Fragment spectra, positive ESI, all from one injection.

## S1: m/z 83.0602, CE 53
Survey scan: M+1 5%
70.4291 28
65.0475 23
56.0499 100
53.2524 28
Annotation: C4H7N2+; most likely C4H6N2 as [M+H]+. No structure assigned. A better scan would help confirm this. (p = 0.71). It comes off at 25.8 min.
Chance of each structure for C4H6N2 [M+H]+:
  Fomepizole, Cc1cn[nH]c1 (0.37)
  1-Methylimidazole, Cn1ccnc1 (0.11)
  4-methylimidazole, Cc1cnc[nH]1 (0.05)
  something else (0.47)

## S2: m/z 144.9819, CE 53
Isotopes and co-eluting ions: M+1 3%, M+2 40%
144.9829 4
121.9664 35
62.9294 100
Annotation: Likely inorganic or metal-containing ion. (p = 0.80). It comes off at 25.8 min.

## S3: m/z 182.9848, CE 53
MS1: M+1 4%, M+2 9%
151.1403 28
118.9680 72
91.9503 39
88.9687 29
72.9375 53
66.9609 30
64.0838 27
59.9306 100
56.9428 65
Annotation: Likely inorganic or metal-containing ion. (p = 0.80). It comes off at 25.8 min.

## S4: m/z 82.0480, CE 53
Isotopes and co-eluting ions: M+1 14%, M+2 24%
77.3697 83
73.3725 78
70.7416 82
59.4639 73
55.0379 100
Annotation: The ion is C4H5N2+. The selected precursor is its M+1 isotope peak. It comes off at 25.8 min.

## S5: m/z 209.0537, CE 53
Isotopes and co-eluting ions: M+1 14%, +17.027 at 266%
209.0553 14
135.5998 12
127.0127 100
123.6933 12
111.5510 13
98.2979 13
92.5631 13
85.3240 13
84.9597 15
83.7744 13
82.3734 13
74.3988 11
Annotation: The ion is C12H12ClO+. The selected precursor is its M+2 isotope peak. It comes off at 25.8 min.

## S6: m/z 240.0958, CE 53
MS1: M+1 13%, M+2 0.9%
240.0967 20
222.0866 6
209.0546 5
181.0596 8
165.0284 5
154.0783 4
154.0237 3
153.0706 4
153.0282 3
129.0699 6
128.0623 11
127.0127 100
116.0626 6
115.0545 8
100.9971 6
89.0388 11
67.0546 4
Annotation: The ion is C13H17ClNO+. The selected precursor is its M+2 isotope peak. It comes off at 25.9 min.

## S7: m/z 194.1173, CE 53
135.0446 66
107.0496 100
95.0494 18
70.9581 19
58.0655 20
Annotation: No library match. No formula scored well. Precursor loses C3H9N to 135.0446. It comes off at 25.9 min.

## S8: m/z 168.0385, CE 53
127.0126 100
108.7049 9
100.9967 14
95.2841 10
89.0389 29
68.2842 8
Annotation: The ion is C9H9ClN+. The selected precursor is its M+2 isotope peak. The spectrum may be mixed. It comes off at 25.9 min.

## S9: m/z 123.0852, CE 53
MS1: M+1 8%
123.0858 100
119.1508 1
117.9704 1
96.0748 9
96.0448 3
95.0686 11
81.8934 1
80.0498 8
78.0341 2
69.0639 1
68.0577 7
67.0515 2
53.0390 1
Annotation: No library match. No formula scored well. Precursor loses HCN to 96.0748. It comes off at 25.9 min.

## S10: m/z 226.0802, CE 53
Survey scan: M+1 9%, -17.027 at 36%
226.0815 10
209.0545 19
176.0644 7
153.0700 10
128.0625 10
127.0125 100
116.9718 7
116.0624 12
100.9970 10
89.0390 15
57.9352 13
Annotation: The ion is C12H15ClNO+. The selected precursor is its M+2 isotope peak. It comes off at 25.9 min.

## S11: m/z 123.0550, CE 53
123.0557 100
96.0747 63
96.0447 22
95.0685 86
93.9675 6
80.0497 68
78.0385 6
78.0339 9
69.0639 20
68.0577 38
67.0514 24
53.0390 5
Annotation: The ion is C6H7N2O+. The spectrum may be mixed. It comes off at 25.9 min.

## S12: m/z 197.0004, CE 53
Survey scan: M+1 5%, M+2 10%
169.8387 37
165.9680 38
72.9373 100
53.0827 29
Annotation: Likely inorganic or metal-containing ion. (p = 0.65). It comes off at 25.9 min.

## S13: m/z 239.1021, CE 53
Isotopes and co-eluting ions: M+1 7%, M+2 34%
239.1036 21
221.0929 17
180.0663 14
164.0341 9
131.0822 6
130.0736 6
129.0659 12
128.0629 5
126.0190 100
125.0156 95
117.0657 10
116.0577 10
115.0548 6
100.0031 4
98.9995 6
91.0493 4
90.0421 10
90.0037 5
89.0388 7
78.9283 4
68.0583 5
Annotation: The ion is C13H17ClNO+. The selected precursor is its M+1 isotope peak. It comes off at 26.0 min.

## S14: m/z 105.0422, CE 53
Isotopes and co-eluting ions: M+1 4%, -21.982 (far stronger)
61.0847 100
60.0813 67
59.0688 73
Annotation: The ion is C4H6N2Na+. Another ion of the same compound would help confirm this. It comes off at 26.0 min.

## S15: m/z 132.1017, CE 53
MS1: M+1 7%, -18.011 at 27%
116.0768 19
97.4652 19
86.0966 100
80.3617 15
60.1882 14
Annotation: C6H14NO2+; most likely C6H13NO2 as [M+H]+. No structure assigned. Likely class: Carboxylic acids and derivatives. A better scan would help confirm this. (p = 0.73). It comes off at 26.0 min.
Chance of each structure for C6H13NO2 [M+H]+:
  Isoleucine, CCC(C)C(N)C(=O)O (0.25)
  Leucine, CC(C)CC(N)C(=O)O (0.05)
  Norleucine, CCCCC(N)C(=O)O (0.03)
  something else (0.67)

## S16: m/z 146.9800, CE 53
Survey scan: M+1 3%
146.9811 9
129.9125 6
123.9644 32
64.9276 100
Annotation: Likely inorganic or metal-containing ion. A better scan would help confirm this. (p = 0.78). It comes off at 26.0 min.

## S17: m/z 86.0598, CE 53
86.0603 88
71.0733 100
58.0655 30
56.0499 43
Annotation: C4H8NO+; most likely C4H7NO as [M+H]+. No structure assigned. The spectrum may be mixed. It comes off at 26.0 min.

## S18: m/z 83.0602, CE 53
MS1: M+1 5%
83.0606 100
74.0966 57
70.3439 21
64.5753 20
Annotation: The ion is C4H7N2+. A better scan would help confirm this. It comes off at 26.0 min.

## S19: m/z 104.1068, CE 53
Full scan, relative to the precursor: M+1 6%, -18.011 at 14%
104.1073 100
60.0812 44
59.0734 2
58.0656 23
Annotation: [M]+ of C5H14NO; best candidate, uncertain: Choline, C[N+](C)(C)CCO. (p = 0.67). It comes off at 26.0 min.
Chance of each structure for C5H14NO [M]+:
  Choline, C[N+](C)(C)CCO (0.67)
  something else (0.33)

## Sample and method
Sample origin: Rattus norvegicus
Acquired on: Thermo Q Exactive Orbitrap
Time: 3 weeks treatment
Treatment: vehicle (saline)
Material: serum
Health: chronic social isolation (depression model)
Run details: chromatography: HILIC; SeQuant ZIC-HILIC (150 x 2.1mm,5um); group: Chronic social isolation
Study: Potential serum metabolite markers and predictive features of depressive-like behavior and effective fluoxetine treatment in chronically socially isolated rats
